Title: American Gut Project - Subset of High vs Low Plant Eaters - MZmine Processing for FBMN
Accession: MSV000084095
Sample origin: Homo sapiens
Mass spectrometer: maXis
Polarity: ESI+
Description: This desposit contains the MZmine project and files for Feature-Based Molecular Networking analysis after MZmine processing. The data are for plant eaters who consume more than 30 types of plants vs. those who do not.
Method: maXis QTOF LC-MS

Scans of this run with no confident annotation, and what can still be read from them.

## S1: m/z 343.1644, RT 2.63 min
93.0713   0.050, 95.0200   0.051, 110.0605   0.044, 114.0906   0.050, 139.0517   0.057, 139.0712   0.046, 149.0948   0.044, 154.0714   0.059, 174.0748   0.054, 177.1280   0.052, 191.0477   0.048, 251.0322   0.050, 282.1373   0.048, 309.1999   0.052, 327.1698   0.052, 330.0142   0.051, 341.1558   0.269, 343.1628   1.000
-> Ion formula probably C17H24N2NaO4+. This ion alone may not settle the call.

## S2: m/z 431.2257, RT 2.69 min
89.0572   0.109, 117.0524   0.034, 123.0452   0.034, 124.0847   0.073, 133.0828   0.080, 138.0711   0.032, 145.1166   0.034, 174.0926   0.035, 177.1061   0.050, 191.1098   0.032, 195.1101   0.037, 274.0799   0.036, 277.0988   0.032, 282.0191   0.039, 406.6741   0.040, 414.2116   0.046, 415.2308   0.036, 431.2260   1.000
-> Ion formula probably C19H36NaO9+. This ion alone may not settle the call.

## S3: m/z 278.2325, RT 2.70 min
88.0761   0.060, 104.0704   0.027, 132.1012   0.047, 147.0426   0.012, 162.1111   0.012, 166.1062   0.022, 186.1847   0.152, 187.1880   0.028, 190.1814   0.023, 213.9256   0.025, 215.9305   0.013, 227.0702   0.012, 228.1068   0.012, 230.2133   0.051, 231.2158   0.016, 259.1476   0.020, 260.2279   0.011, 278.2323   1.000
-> Ion formula probably C14H32NO4+. A better scan would help confirm this.

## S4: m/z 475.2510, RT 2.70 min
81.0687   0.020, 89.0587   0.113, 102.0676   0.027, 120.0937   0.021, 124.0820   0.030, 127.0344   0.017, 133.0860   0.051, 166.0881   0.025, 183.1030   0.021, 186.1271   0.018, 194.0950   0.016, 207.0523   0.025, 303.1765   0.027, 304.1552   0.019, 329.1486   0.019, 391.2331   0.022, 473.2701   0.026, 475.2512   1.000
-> Ion formula probably C21H40NaO10+. This ion alone may not settle the call.

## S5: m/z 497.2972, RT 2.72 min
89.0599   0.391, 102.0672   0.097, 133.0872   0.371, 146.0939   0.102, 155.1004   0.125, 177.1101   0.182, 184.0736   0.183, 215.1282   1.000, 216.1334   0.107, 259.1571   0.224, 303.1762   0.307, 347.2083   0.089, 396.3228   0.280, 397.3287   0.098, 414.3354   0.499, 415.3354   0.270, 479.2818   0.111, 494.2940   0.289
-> Ion formula probably C23H45O11+. A better scan would help confirm this. Much of the strong signal is not assigned to this ion.

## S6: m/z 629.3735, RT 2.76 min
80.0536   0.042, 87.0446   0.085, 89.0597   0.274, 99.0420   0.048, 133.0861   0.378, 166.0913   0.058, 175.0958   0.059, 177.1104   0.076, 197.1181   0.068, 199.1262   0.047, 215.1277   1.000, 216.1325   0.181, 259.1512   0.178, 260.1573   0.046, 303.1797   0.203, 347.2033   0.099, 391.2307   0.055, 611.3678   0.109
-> Fragment formulas: 215.1277 C11H19O4+, 133.0861 C6H13O3+, 89.0597 C4H9O2+. Likely formula C29H56O14 ([M+H]+, ion C29H57O14+).
Ranked candidates for C29H56O14 [M+H]+: O=C(O)CCCCCCCC(=O)OCCOCCOCCOCCOCCOCCOCCOCCOCCOCCO (in silico) (14%) | O=C(CCCCCCCC(=O)OCCOCCOCCOCCOCCO)OCCOCCOCCOCCOCCO (in silico) (3%) | O=C(CCCCCCCC(=O)OCCOCCOCCOCCOCCOCCO)OCCOCCOCCOCCO (in silico) (3%) | none of these (80%)

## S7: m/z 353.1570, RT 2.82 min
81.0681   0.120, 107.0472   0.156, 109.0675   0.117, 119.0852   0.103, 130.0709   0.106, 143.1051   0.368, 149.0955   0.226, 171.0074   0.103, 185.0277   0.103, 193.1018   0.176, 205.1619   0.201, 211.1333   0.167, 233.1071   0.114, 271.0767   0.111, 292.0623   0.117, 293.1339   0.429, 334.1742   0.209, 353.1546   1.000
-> Precursor loses C2H4O2 to 293.1339. Ion formula probably C16H26NaO7+.

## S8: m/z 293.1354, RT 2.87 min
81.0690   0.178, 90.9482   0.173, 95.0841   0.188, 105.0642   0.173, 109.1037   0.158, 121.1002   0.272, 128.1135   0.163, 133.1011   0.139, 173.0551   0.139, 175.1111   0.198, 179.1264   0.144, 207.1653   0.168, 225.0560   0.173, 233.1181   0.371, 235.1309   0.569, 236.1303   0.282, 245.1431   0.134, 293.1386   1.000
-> Low-mass fragments fit 133.1011 C10H13+, 121.1002 C9H13+, 81.0690 C6H9+. No formula scored well. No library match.

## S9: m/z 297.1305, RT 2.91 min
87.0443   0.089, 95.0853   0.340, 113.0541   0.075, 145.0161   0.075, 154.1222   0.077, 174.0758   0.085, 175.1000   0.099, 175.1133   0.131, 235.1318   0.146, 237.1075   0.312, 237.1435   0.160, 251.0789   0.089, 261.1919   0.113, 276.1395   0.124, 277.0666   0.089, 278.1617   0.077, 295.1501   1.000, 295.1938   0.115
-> Precursor loses C2H4O2 to 237.1075. Low-mass fragments fit 154.1222 C9H16NO+, 95.0853 C7H11+, 87.0443 C4H7O2+. No formula scored well. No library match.

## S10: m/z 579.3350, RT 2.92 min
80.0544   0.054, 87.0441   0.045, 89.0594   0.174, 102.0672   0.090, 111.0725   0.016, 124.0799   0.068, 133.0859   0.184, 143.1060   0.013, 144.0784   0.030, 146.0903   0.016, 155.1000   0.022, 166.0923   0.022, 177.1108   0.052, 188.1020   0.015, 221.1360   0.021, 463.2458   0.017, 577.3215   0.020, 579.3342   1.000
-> [M+Na]+ of C26H52O12; best candidate, uncertain: CCCCCC(=O)OCCOCCOCCOCCOCCOCCOCCOCCOCCOCCO. This ion alone may not settle the call.

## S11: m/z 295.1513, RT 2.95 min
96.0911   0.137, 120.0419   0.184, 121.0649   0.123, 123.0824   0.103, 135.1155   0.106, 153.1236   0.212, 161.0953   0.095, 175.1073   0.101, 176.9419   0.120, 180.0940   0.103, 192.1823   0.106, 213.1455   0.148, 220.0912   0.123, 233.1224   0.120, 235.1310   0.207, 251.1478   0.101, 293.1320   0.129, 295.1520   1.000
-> Fragments: 213.1455 C10H22NaO3+, 153.1236 C8H18NaO+, 135.1155 C10H15+, 121.0649 C8H9O+. Ion formula probably C14H24NaO5+.

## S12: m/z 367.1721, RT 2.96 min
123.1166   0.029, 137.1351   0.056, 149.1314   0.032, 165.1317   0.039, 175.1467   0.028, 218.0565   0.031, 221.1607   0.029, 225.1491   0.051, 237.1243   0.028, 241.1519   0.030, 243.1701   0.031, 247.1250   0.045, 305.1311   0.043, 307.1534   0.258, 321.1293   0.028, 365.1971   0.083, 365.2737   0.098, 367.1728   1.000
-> Precursor loses C2H6O to 321.1293. Ion formula probably C17H28NaO7+. A better scan would help confirm this.

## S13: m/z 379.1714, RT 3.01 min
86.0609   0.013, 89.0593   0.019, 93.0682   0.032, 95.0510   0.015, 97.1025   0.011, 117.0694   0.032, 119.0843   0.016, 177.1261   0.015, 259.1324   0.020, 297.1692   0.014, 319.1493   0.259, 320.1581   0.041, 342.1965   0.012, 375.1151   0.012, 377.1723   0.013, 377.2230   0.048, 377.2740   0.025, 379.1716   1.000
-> Precursor loses C2H4O2 to 319.1493. Likely formula C18H28O7 ([M+Na]+, ion C18H28NaO7+). Class: Carboxylic acids and derivatives. A better scan would help confirm this.

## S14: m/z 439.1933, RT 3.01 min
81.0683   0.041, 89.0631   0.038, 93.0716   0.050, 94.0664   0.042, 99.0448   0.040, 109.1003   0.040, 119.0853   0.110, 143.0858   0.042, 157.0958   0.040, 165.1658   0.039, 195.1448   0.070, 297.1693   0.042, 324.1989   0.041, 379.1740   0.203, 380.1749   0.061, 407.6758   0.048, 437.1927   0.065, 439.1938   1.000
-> Ion formula probably C20H32NaO9+. A better scan would help confirm this.

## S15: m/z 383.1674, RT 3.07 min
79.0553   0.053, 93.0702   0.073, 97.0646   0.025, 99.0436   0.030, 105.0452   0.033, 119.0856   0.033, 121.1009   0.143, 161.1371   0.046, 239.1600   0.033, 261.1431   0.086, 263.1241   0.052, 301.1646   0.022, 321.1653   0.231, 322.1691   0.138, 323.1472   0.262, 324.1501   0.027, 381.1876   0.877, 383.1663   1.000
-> Main product ions: 321.1653 C16H26NaO5+, 263.1241 C13H20NaO4+, 121.1009 C9H13+, 93.0702 C7H9+. Likely formula C17H28O8 ([M+Na]+, ion C17H28NaO8+).

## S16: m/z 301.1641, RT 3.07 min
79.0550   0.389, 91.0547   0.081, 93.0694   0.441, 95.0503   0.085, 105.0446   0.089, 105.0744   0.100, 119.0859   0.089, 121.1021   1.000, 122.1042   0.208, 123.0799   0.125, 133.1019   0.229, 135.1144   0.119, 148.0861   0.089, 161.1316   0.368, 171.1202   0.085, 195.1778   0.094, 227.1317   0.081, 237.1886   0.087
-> The ion is C15H25O6+. A better scan would help confirm this.

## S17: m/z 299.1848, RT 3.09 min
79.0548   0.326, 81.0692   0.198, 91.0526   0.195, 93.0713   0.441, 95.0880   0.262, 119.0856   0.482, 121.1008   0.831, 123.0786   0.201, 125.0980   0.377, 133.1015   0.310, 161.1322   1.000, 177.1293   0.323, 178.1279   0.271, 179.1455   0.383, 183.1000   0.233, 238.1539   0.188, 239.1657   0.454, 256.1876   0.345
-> [M+H]+ of C16H26O5; best candidate, uncertain: Artemether, COC1OC2OC3(C)CCC4C(C)CCC(C1C)C24OO3.

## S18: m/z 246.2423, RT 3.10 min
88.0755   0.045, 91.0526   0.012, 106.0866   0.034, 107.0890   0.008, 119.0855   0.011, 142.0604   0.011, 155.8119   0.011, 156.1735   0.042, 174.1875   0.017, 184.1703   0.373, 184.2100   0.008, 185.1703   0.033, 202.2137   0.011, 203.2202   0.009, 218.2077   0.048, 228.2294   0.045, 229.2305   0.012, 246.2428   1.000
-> The ion is C14H32NO2+. A better scan would help confirm this.

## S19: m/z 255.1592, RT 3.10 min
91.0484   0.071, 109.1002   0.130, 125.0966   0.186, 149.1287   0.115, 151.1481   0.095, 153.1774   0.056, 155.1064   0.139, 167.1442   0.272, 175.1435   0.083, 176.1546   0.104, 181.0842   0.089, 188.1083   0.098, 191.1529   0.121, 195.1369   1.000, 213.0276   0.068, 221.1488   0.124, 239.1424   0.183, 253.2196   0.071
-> Precursor loses C2H4O2 to 195.1369, C6H10O4 to 109.1002. Ion formula probably C14H23O4+. A better scan would help confirm this.

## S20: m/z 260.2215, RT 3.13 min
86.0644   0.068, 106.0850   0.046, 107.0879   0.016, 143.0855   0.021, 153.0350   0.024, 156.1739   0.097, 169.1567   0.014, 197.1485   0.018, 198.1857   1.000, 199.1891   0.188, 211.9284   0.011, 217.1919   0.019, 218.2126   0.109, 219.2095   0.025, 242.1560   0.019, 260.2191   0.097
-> Likely formula C14H29NO3 ([M+H]+, ion C14H30NO3+). A better scan would help confirm this.
Ranked candidates for C14H29NO3 [M+H]+: N-[2-(2-hydroxyethoxy)ethyl]decanamide, CCCCCCCCCC(=O)NCCOCCO (34%) | none of these (66%)

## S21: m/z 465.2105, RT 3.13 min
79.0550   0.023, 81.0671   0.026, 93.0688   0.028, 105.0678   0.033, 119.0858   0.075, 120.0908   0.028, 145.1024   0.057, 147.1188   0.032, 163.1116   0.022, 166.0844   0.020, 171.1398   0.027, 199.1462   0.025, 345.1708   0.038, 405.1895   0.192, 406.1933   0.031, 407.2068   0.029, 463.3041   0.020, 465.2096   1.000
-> Precursor loses C2H4O2 to 405.1895. Likely formula C22H34O9 ([M+Na]+, ion C22H34NaO9+). A better scan would help confirm this.

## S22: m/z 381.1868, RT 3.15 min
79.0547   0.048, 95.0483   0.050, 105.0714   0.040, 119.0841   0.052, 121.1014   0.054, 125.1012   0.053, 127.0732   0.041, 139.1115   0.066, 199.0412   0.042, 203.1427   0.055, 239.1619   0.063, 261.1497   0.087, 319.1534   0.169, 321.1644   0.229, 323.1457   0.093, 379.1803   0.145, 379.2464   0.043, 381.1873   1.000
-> Precursor loses C2H4O2 to 321.1644. The ion is C18H30NaO7+. A better scan would help confirm this.

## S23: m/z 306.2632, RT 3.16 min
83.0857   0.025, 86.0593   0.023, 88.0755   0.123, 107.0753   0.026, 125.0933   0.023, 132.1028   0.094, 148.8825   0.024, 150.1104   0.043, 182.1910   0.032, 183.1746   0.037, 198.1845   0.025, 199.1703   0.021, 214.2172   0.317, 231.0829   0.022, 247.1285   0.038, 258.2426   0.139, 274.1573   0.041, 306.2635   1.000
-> Ion formula probably C16H36NO4+. A better scan would help confirm this.

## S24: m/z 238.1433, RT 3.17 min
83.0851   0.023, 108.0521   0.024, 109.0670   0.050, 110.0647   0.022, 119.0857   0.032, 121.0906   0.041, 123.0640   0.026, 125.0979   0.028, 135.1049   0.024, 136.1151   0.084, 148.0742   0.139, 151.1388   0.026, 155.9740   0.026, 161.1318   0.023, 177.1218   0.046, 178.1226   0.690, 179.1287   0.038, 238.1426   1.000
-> Precursor loses C2H4O2 to 178.1226. Likely formula C13H19NO3 ([M+H]+, ion C13H20NO3+). A better scan would help confirm this.

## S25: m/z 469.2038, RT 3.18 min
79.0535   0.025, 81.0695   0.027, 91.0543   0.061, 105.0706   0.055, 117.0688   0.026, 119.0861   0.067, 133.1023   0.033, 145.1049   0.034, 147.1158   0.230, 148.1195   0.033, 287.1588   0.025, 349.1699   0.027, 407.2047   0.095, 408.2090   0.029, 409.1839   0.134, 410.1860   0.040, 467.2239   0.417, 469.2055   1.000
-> Ion formula probably C21H34NaO10+. This ion alone may not settle the call.
